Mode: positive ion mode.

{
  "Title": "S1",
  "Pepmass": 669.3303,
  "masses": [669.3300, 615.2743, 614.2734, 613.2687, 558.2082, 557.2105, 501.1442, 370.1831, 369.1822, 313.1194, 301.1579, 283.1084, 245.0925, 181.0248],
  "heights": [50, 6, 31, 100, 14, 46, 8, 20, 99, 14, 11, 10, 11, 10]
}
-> Ion formula probably C34H55O9P2+. This ion alone may not settle the call. Retention 8.5 min.
Fragment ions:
- 245.0925: C11H18O4P+
- 283.1084: C14H20O4P+
- 301.1579: C22H21O+
- 313.1194: C15H22O5P+
- 369.1822: C19H30O5P+
- 501.1442: C22H31O9P2+ (C12H24 lost)
- 613.2687: C30H47O9P2+ (C4H8 lost)
- 669.3300: C34H55O9P2+ precursor

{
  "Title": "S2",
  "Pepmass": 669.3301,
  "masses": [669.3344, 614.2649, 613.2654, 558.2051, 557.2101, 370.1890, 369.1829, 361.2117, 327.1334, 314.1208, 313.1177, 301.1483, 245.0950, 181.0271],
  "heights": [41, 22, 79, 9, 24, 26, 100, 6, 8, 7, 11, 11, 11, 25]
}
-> Ion formula probably C34H55O9P2+. This ion alone may not settle the call. Retention 8.5 min.
Fragment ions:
- 245.0950: C18H13O+
- 369.1829: C19H30O5P+
- 613.2654: C30H47O9P2+ (C4H8 lost)
- 669.3344: C34H55O9P2+ precursor

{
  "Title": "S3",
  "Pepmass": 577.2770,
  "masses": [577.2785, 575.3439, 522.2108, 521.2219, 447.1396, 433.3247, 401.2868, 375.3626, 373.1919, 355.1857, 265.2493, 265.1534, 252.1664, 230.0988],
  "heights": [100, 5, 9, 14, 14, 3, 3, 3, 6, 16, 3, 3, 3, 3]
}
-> Ion formula probably C32H42NaO8+. This scan alone may not settle the call. Retention 8.6 min.

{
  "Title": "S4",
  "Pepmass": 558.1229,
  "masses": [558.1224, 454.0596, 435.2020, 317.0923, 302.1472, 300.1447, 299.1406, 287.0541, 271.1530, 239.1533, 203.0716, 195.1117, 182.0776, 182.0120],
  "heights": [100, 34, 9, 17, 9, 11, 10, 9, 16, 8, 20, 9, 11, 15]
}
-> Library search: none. Candidate ion formulas, none certain: C18H30N3O13P2+ 0.20. Retention 8.6 min.

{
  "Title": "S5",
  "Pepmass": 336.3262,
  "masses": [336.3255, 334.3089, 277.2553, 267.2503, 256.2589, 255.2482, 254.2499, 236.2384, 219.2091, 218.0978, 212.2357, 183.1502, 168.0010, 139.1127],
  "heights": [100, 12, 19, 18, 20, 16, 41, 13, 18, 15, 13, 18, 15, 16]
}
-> Composition C22H42NO+; not identified further. This scan alone may not settle the call. Retention 8.6 min.

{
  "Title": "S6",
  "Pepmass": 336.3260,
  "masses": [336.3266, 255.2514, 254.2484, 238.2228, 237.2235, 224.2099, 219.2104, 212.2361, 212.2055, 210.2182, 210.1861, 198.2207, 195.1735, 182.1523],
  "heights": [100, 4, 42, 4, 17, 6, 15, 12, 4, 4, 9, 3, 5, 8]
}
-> Composition C22H42NO+; not identified further. This scan alone may not settle the call. Retention 8.6 min.
Fragment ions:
- 195.1735: C13H23O+ (C9H19N lost)
- 198.2207: C13H28N+ (C9H14O lost)
- 210.1861: C13H24NO+ (C9H18 lost)
- 212.2361: C14H30N+ (C8H12O lost)
- 219.2104: C16H27+ (C6H15NO lost)
- 254.2484: C16H32NO+ (C6H10 lost)
- 336.3266: C22H42NO+ precursor

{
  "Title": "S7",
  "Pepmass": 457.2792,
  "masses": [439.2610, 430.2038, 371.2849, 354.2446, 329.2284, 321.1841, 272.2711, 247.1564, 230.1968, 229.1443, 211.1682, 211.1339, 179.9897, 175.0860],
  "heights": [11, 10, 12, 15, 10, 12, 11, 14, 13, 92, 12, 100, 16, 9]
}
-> Ion formula probably C24H41O8+. Retention 8.7 min.

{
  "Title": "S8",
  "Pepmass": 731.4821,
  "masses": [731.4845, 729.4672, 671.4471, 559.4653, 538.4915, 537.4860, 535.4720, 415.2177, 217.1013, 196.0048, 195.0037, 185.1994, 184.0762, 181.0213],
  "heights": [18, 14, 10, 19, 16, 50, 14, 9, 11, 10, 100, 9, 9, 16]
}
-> Ion formula probably C37H73NaO10P+. Retention 8.7 min.
Fragment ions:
- 195.0037: C3H9NaO6P+
- 217.1013: C17H13+
- 535.4720: C34H63O4+ (C3H10NaO6P lost)
- 731.4845: C37H73NaO10P+ precursor

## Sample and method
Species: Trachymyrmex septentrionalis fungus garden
Mass spectrometer: maXis
Material: fungus garden
Method: C18 reversed phase, ESI, maXis Q-TOF
Extract: dichloromethane/methanol
Dataset: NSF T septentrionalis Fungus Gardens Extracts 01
